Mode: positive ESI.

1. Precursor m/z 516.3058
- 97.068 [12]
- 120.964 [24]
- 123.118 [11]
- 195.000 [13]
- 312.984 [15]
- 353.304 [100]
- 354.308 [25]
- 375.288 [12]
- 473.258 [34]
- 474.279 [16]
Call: Best ion formula, uncertain: C24H48NNaO7P+. tR 425 s.

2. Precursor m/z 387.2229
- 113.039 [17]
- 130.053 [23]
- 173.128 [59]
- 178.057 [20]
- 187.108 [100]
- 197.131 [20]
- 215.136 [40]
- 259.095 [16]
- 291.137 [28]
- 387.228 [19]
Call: Low-mass fragments fit 113.039 C9H5+. tR 84 s.

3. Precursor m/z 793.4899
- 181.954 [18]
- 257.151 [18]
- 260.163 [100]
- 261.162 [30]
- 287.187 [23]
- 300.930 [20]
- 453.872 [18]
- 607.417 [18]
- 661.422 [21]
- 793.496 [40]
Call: Unassigned. tR 655 s.

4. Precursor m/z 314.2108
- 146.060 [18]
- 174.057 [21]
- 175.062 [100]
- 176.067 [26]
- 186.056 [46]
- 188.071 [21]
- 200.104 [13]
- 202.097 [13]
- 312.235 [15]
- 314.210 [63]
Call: Ion C20H28NO2+, likely [M+H]+ of C20H27NO2; structure open. Estimated probability 0.84. tR 705 s.
Annotated peaks: 146.060 = C9H8NO+ (loss of C11H20O) | 186.056 = C11H8NO2+ (loss of C9H20) | 188.071 = C11H10NO2+ (loss of C9H18) | 314.210 = C20H28NO2+ (precursor)

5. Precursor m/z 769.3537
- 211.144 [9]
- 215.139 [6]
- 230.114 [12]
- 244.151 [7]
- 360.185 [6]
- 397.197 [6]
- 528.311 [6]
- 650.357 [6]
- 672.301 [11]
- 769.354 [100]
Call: Ion C39H50N6NaO9+, likely [M+Na]+ of C39H50N6O9; structure open. This ion alone may not settle the call. Estimated probability 0.86. tR 269 s.

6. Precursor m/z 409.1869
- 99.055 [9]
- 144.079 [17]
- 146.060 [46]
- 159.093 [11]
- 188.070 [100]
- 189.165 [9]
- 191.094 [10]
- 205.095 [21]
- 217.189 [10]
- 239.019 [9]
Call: Ion C22H25N4O4+, likely [M+H]+ of C22H24N4O4; structure open. Estimated probability 0.83. tR 145 s.
Annotated peaks: 99.055 = C4H7N2O+ | 144.079 = C10H10N+ | 146.060 = C9H8NO+ | 188.070 = C11H10NO2+ | 189.165 = C14H21+ | 205.095 = C11H13N2O2+

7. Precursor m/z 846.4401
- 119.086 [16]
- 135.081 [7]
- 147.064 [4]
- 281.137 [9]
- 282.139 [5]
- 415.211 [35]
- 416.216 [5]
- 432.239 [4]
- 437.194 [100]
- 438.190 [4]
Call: Best ion formula, uncertain: C48H64NO12+. This ion alone may not settle the call. Estimated probability 0.74. tR 368 s.
Annotated peaks: 119.086 = C9H11+ | 135.081 = C9H11O+ | 147.064 = C6H11O4+ | 281.137 = C15H21O5+ | 415.211 = C24H31O6+ | 437.194 = C26H29O6+

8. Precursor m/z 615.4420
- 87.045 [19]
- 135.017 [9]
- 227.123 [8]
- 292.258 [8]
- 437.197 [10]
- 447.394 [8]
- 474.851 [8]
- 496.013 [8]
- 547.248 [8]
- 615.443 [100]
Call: Low-mass fragments fit 87.045 C4H7O2+. tR 575 s.

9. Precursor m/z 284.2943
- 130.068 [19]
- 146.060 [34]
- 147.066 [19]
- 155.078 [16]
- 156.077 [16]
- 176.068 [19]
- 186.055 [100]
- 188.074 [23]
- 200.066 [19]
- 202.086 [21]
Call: Best ion formula, uncertain: C18H38NO+. Much of the strong signal is not assigned to this ion. tR 547 s.

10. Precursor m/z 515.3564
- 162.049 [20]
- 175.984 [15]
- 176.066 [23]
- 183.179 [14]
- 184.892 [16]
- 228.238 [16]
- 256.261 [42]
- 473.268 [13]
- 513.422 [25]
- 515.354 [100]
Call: Unknown. tR 666 s.

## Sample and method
Study organism: Homo sapiens
Mass spectrometer: maXis
Preparation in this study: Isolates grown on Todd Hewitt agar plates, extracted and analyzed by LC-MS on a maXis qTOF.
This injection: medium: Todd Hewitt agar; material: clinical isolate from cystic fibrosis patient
Project: CF Strains Todd Hewitt Agar
Keywords: Cystic fibrosis, bacterial isolates
